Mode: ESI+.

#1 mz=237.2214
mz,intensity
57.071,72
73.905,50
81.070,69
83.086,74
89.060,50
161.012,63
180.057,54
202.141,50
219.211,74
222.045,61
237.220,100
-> Ion formula C16H29O+; adduct and structure open. Observed at 2451 s.

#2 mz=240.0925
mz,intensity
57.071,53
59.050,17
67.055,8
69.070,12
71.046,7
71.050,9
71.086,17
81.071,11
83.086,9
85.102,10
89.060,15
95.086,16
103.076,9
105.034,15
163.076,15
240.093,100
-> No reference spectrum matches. No confident formula. Low-mass fragments fit 103.076 C5H11O2+, 85.102 C6H13+, 83.086 C6H11+, 81.071 C6H9+, 71.086 C5H11+, 71.050 C4H7O+, 69.070 C5H9+, 67.055 C5H7+, 59.050 C3H7O+, 57.071 C4H9+. Observed at 2452 s.

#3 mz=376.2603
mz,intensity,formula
57.071,100,C4H9+
100.076,16,C5H10NO+
156.139,81,C9H18NO+
376.260,5,precursor
-> Ion C21H34N3O3+, likely [M+H]+ of C21H33N3O3; structure open. This scan alone may not settle the call. Observed at 2452 s.
Structure candidates for C21H33N3O3 [M+H]+, most likely first: 33% CC(C)(C)C(=O)Nc1cc(NC(=O)C(C)(C)C)cc(NC(=O)C(C)(C)C)c1; 4% CC(C)(C)C(=O)Nc1cccc(NC(=O)C(C)(C)C)c1NC(=O)C(C)(C)C; 4% CC(C)(C)C(=O)Nc1ccc(NC(=O)C(C)(C)C)c(NC(=O)C(C)(C)C)c1; 3% N-[3,5-bis(2-methylbutanoylamino)phenyl]-2-methylbutanamide, CCC(C)C(=O)Nc1cc(NC(=O)C(C)CC)cc(NC(=O)C(C)CC)c1; 56% something else

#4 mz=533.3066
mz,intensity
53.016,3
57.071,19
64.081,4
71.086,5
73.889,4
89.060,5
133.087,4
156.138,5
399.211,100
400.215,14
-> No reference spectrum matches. Ranked ion formulas (unconfirmed): C25H45N2O10+ (76% of fragment height). Low-mass fragments fit 89.060 C4H9O2+, 57.071 C4H9+. Observed at 2453 s.

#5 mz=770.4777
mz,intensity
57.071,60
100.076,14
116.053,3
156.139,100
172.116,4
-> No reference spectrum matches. No confident formula. Low-mass fragments fit 100.076 C5H10NO+, 57.071 C4H9+. Observed at 2455 s.

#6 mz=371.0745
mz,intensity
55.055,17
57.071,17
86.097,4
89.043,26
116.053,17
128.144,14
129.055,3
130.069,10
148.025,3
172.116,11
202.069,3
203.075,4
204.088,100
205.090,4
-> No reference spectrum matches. Ranked ion formulas (unconfirmed): C15H19N2O5S2+ (100% of fragment height). Low-mass fragments fit 128.144 C8H18N+, 57.071 C4H9+, 55.055 C4H7+. Observed at 2456 s.

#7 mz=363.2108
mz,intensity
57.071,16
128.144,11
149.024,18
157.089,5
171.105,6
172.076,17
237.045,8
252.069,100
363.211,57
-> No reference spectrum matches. No confident formula. Low-mass fragments fit 128.144 C8H18N+, 57.071 C4H9+. Observed at 2457 s.

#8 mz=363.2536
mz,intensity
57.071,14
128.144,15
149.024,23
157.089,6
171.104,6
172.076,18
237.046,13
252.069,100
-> Best ion formula, uncertain: C22H35O4+. Much of the strong signal is not assigned to this ion. Observed at 2457 s.

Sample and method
Source given for the study: environmental samples
Material: fracking fluid
Method: amino acid targeted analysis
Study: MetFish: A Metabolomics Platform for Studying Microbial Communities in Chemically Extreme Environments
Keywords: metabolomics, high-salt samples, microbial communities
